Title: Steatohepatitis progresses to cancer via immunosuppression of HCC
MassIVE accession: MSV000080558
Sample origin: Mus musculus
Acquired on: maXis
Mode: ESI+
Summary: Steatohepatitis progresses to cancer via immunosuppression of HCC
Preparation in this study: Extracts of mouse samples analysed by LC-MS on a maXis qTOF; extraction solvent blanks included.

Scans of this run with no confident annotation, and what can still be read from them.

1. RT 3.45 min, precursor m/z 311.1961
95.051 <76> / 99.081 <123> C6H11O+ / 136.073 <60> / 168.137 <532> C10H18NO+ / 169.141 <133> / 196.133 <999> C11H18NO2+ / 197.137 <274> / 256.053 <67> / 275.200 <79> / 291.196 <133> /
293.206 <96> / 302.108 <72> / 309.169 <89> / 309.211 <165>
Interpretation: Ion C16H27N2O4+, likely [M+H]+ of C16H26N2O4; structure open. Likely class: Carboxylic acids and derivatives. Confidence 0.72.

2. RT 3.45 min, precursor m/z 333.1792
121.100 <51> C9H13+ / 130.066 <91> C9H8N+ / 145.048 <48> C6H9O4+ / 159.117 <47> C12H15+ / 218.119 <57> C13H16NO2+ / 236.125 <353> C11H19NNaO3+ / 237.129 <42> / 251.174 <53> / 267.173 <57> / 299.206 <79> /
315.193 <135> / 317.212 <45> / 331.214 <113> / 333.177 <999> C16H26N2NaO4+ precursor
Interpretation: Best ion formula, uncertain: C16H26N2NaO4+. A better scan would help confirm this. Confidence 0.81.

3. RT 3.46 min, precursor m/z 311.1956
99.079 <34> / 168.135 <346> / 169.140 <49> / 196.133 <999> C11H18NO2+ / 197.135 <165> / 291.191 <43> / 293.210 <36> / 309.125 <33> / 309.182 <32> / 311.197 <100> C16H27N2O4+ precursor
Interpretation: Ion C16H27N2O4+, likely [M+H]+ of C16H26N2O4; structure open. Likely class: Carboxylic acids and derivatives. Confidence 0.79.
Structure candidates for C16H26N2O4 [M+H]+, most likely first: CC(C)(C)CC(=O)N1CCCC1C(=O)N1CCC(C(=O)O)C1: 13%; CCCCCC(=O)N1CCCC1C(=O)N1CCCC1C(=O)O (in silico): 6%; not listed: 81%

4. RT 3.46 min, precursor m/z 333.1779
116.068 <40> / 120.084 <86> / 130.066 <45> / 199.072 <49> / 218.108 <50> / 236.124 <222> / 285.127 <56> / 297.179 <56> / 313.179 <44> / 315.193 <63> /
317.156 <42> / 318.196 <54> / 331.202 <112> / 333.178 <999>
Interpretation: Best ion formula, uncertain: C16H26N2NaO4+. A better scan would help confirm this.

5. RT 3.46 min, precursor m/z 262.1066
79.957 <61> / 97.105 <83> / 117.072 <94> / 132.082 <59> / 143.085 <56> C11H11+ / 147.070 <67> / 163.150 <67> / 173.080 <58> C8H13O4+ / 191.103 <61> / 212.130 <58> /
216.100 <999> C13H14NO2+ / 217.104 <110> / 219.137 <85> / 220.108 <58>
Interpretation: Ion C14H16NO4+, likely [M+H]+ of C14H15NO4; structure open. Confidence 0.75.

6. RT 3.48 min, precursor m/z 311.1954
168.138 <400> C10H18NO+ / 196.132 <999> C11H18NO2+ / 197.136 <157> / 293.204 <48> / 311.193 <58> C16H27N2O4+ precursor
Interpretation: Ion C16H27N2O4+, likely [M+H]+ of C16H26N2O4; structure open. Likely class: Carboxylic acids and derivatives. Confidence 0.81.
Structure candidates for C16H26N2O4 [M+H]+, most likely first: CC(C)(C)CC(=O)N1CCCC1C(=O)N1CCC(C(=O)O)C1: 13%; CCCCCC(=O)N1CCCC1C(=O)N1CCCC1C(=O)O (in silico): 6%; not listed: 81%

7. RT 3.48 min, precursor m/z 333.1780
120.080 <33> C8H10N+ / 130.064 <45> C9H8N+ / 138.050 <32> / 166.085 <36> C9H12NO2+ / 183.119 <29> / 216.098 <40> C11H15NNaO2+ / 218.116 <39> / 236.124 <309> C11H19NNaO3+ / 237.130 <38> / 269.189 <29> /
315.189 <47> / 317.214 <31> / 331.206 <80> / 333.178 <999> C16H26N2NaO4+ precursor
Interpretation: Best ion formula, uncertain: C16H26N2NaO4+. Confidence 0.60.

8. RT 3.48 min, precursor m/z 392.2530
86.097 <222> C5H12N+ / 119.060 <69> C7H7N2+ / 120.080 <943> C8H10N+ / 121.084 <67> / 201.070 <77> C16H9+ / 213.122 <95> C10H17N2O3+ / 233.163 <584> C14H21N2O+ / 234.171 <91> C11H24NO4+ / 245.182 <170> / 261.158 <999> C15H21N2O2+ /
317.121 <116> / 374.195 <82> / 390.191 <68> / 392.251 <416> C21H34N3O4+ precursor
Interpretation: [M+H]+ of C21H33N3O4; a weak lead is Phe-Leu-Leu, CC(C)CC(NC(=O)C(CC(C)C)NC(=O)C(N)Cc1ccccc1)C(=O)O or something close to it. Likely class: Polypeptides. Confidence 0.52.
Structure candidates for C21H33N3O4 [M+H]+, most likely first: Phe-Leu-Leu, CC(C)CC(NC(=O)C(CC(C)C)NC(=O)C(N)Cc1ccccc1)C(=O)O: 9%; Phe-Ile-Leu, CCC(C)C(NC(=O)C(N)Cc1ccccc1)C(=O)NC(CC(C)C)C(=O)O: 3%; not listed: 88%

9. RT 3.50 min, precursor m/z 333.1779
79.059 <35> / 130.066 <33> C9H8N+ / 216.101 <34> / 223.153 <35> / 236.125 <329> C11H19NNaO3+ / 237.128 <79> / 271.202 <34> / 285.184 <32> / 297.184 <43> / 317.209 <38> /
318.196 <32> / 331.174 <46> / 331.200 <86> / 333.176 <999> C16H26N2NaO4+ precursor
Interpretation: Best ion formula, uncertain: C16H26N2NaO4+. Confidence 0.59.

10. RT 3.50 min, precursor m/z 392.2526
86.098 <639> C5H12N+ / 110.070 <115> C5H8N3+ / 120.081 <932> C8H10N+ / 156.072 <92> / 199.178 <98> / 213.130 <122> / 233.164 <597> C14H21N2O+ / 234.163 <113> / 245.185 <153> C12H25N2O3+ / 261.159 <999> C15H21N2O2+ /
262.161 <121> / 373.178 <158> / 373.217 <109> / 392.255 <223> C21H34N3O4+ precursor
Interpretation: [M+H]+ of C21H33N3O4; a weak lead is Phe-Leu-Leu, CC(C)CC(NC(=O)C(CC(C)C)NC(=O)C(N)Cc1ccccc1)C(=O)O or something close to it. Likely class: Polypeptides. Confidence 0.52.
Structure candidates for C21H33N3O4 [M+H]+, most likely first: Phe-Leu-Leu, CC(C)CC(NC(=O)C(CC(C)C)NC(=O)C(N)Cc1ccccc1)C(=O)O: 9%; Phe-Ile-Leu, CCC(C)C(NC(=O)C(N)Cc1ccccc1)C(=O)NC(CC(C)C)C(=O)O: 3%; not listed: 88%

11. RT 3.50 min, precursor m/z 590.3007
86.096 <138> C5H12N+ / 116.070 <152> C5H10NO2+ / 120.080 <170> C8H10N+ / 159.092 <113> C10H11N2+ / 203.115 <93> / 213.122 <999> C10H17N2O3+ / 214.123 <227> / 217.132 <94> / 231.115 <117> / 245.126 <115> /
333.175 <175> / 587.306 <97> / 587.362 <95> / 590.301 <506> C29H44N5O6S+ precursor
Interpretation: Ion C29H44N5O6S+, likely [M+H]+ of C29H43N5O6S; structure open. Likely class: Polypeptides. A better scan would help confirm this. Confidence 0.90.
Structure candidates for C29H43N5O6S [M+H]+, most likely first: CSCCC(NC(=O)C(N)C(C)C)C(=O)NC(Cc1ccccc1)C(=O)N1CCCC1C(=O)N1CCCC1C(=O)O (in silico): 16%; not listed: 84%

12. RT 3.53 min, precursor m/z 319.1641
124.074 <135> C7H10NO+ / 148.075 <610> C9H10NO+ / 149.077 <111> / 166.085 <919> C9H12NO2+ / 176.076 <114> / 194.082 <656> C10H12NO3+ / 259.145 <120> C15H19N2O2+ / 273.156 <182> / 291.172 <177> C16H23N2O3+ / 299.196 <186> /
301.155 <688> C17H21N2O3+ / 302.147 <176> / 317.210 <235> / 319.164 <999> C17H23N2O4+ precursor
Interpretation: Ion C17H23N2O4+, likely [M+H]+ of C17H22N2O4; structure open. Confidence 0.80.
Structure candidates for C17H22N2O4 [M+H]+, most likely first: CCc1c(Cc2[nH]c(C(=O)O)c(C)c2CC)[nH]c(C(=O)O)c1C: 14%; not listed: 86%

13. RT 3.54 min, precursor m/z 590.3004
120.083 <148> C5H14NS+ / 155.116 <117> / 187.109 <110> / 203.122 <148> C9H19N2OS+ / 213.123 <973> C10H17N2O3+ / 214.126 <159> / 229.152 <108> / 231.116 <170> / 263.138 <140> C14H19N2O3+ / 360.188 <104> /
587.332 <123> / 587.807 <108> / 588.790 <90> / 590.298 <999> C29H44N5O6S+ precursor
Interpretation: Ion C29H44N5O6S+, likely [M+H]+ of C29H43N5O6S; structure open. Likely class: Polypeptides. A better scan would help confirm this. Confidence 0.92.
Structure candidates for C29H43N5O6S [M+H]+, most likely first: CSCCC(NC(=O)C(N)C(C)C)C(=O)NC(Cc1ccccc1)C(=O)N1CCCC1C(=O)N1CCCC1C(=O)O (in silico): 18%; not listed: 82%

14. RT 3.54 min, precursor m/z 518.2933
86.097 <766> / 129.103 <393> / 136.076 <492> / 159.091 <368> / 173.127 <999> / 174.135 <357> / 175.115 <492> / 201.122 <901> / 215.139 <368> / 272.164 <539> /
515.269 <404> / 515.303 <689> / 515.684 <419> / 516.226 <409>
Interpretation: Small ions: 129.103 C6H13N2O+, 86.097 C5H12N+. Commonly read as 86.097 (leucine or isoleucine immonium), though other structures fit.

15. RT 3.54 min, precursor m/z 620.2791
86.097 <834> C5H12N+ / 136.074 <466> / 159.087 <883> C5H11N4O2+ / 196.139 <412> C5H18N5O3+ / 217.134 <999> / 245.123 <829> C9H17N4O4+ / 263.139 <532> C14H19N2O3+ / 277.122 <620> / 333.173 <955> / 358.137 <368> /
617.327 <576> / 617.363 <466> / 618.318 <659> / 620.272 <839> C29H42N5O8S+ precursor
Interpretation: Best ion formula, uncertain: C29H42N5O8S+. A better scan would help confirm this. Confidence 0.73.
Structure candidates for C29H41N5O8S [M+H]+, most likely first: CSCCC(NC(=O)C(N)CCC(=O)O)C(=O)N1CCCC1C(=O)NC(Cc1ccccc1)C(=O)N1CCCC1C(=O)O (in silico): 14%; not listed: 86%
